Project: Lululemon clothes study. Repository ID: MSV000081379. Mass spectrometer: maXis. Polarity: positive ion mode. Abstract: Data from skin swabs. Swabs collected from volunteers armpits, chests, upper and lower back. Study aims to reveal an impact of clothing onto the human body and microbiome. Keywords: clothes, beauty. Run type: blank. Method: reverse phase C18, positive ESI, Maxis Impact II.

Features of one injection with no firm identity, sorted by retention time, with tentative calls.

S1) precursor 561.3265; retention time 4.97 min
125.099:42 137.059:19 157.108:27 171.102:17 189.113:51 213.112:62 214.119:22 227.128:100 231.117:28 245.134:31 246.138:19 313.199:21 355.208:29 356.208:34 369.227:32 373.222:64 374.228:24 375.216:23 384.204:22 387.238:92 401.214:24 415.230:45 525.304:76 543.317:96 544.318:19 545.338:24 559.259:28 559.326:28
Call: Precursor loses H2O to 543.317, 2 H2O to 525.304. Formula candidates: C28H49O11+ (83% of fragment height); C29H45N4O7+ (87% of fragment height). The first would be C28H48O11 as [M+H]+. Assuming C28H49O11+: main product ions: 543.317 C28H47O10+, 525.304 C28H45O9+, 415.230 C21H35O8+, 401.214 C20H33O8+, 387.238 C20H35O7+, 373.222 C19H33O7+, 369.227 C20H33O6+, 355.208 C19H31O6+, 313.199 C17H29O5+, 245.134 C19H17+, 231.117 C18H15+, 227.128 C12H19O4+, 213.112 C11H17O4+, 189.113 C9H17O4+, 171.102 C9H15O3+, 137.059 C8H9O2+.

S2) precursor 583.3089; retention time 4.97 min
123.083:10 139.053:12 147.120:10 223.099:9[C12H15O4+] 227.130:13[C12H19O4+] 249.118:11 253.141:10 267.156:13[C13H24NaO4+] 275.152:10 275.199:9 279.217:9[C14H31O5+] 317.156:10 333.244:12 337.175:13 342.207:9 347.206:10 360.152:10 381.225:10 395.209:12 402.262:11 464.307:10 537.321:11 565.375:9 580.285:11 580.355:16 581.301:23 581.334:28 583.309:100[C28H48NaO11+ (precursor)]
Call: Ion formula probably C28H48NaO11+. This ion alone may not settle the call. Estimated probability 0.80.

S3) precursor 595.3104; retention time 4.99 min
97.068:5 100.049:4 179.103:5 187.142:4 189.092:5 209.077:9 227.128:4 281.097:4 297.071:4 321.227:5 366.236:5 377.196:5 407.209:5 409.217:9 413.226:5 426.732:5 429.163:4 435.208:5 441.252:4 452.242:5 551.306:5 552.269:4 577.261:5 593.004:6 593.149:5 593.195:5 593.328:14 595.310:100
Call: Ion formula probably C29H48NaO11+. This ion alone may not settle the call.

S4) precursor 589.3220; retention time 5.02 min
107.087:11[C8H11+] 143.112:10 171.100:20[C9H15O3+] 175.096:16[C8H15O4+] 189.111:40[C9H17O4+] 213.111:65[C11H17O4+] 223.130:12 227.127:100[C12H19O4+] 228.132:11 229.130:11 322.152:10 365.193:10[C20H29O6+] 379.216:11[C21H31O6+] 383.207:32[C20H31O7+] 397.222:25[C21H33O7+ loss of C8H16O5] 401.219:75[C20H33O8+ loss of C9H16O4] 402.223:48 415.235:40[C21H35O8+ loss of C8H14O4] 416.235:20 417.248:13[C21H37O8+ loss of C8H12O4] 455.272:14 531.282:11[C26H43O11+ loss of C3H6O] 535.293:11[C29H43O9+ loss of 3 H2O] 553.300:51[C29H45O10+ loss of 2 H2O] 554.306:22 571.309:47[C29H47O11+ loss of H2O] 573.317:14 589.324:22[C29H49O12+ (precursor)]
Call: Ion formula probably C29H49O12+.

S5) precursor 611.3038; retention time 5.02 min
93.070:3[C7H9+] 125.028:3 127.114:3 143.105:3[C8H15O2+] 157.087:3[C8H13O3+] 171.098:4[C7H16NaO3+] 183.094:3 189.114:3[C9H17O4+] 195.087:3[C7H15O6+] 208.080:3 211.094:6[C9H16NaO4+] 212.086:3 227.126:3 283.167:4 317.224:3 366.149:3 423.200:16 424.204:8 437.219:11 438.212:8 438.291:4 444.274:3 453.183:3 573.350:3 608.367:4 609.291:5 609.323:7 611.305:100[C29H48NaO12+ (precursor)]
Call: Ion formula probably C29H48NaO12+.

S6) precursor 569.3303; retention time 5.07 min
107.087:23[C8H11+] 125.097:25[C8H13O+] 166.100:23 167.108:24[C10H15O2+] 197.086:20 213.116:21 219.104:22 227.160:23[C11H24NaO3+] 263.163:21 287.163:27 293.157:29 293.211:25 319.153:22[C16H24NaO5+] 325.212:31 330.140:22 399.236:41 403.237:21[C20H35O8+ loss of C8H15NaO2] 405.255:22 415.230:21 430.170:25 507.218:20 527.291:22 550.357:21 555.339:36 566.351:22 567.312:25 567.363:26 569.330:100[C28H50NaO10+ (precursor)]
Call: Ion formula probably C28H50NaO10+.

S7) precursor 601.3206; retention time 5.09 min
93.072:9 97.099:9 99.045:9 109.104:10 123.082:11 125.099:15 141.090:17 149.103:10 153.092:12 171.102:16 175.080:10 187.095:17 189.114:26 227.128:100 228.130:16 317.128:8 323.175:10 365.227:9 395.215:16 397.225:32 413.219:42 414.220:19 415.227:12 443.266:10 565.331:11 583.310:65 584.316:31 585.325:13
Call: Precursor loses H2O to 583.310. Fragments with one fitting formula: 93.072 C7H9+.

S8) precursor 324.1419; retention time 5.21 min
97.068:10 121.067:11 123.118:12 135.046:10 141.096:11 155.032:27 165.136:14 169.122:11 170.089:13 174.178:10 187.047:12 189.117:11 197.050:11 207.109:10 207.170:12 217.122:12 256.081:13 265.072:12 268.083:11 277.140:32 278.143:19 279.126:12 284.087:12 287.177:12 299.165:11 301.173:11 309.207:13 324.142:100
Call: Ion formula probably C16H22NO6+. The call may need more than this one scan.
